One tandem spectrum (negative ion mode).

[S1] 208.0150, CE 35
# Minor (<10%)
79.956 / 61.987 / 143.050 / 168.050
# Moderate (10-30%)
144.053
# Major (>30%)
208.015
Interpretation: Ion formula probably C10H7O3S-. What was isolated is the M+1 isotope of that ion. RT = 121 s

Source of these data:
MS platform: Q Exactive
Study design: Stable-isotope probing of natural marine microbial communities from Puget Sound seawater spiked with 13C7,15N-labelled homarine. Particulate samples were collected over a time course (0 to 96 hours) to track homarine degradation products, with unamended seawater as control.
Latitude and longitude as deposited: 48.15 N, 123.01 W
Time: 6 hours
Treatment: 13C7,15N-labelled homarine
Dose: 90 nM
Material: marine particulate matter on filter
Setting: Puget Sound seawater, 8 m depth, summer
Method: HILIC negative mode DDA
Data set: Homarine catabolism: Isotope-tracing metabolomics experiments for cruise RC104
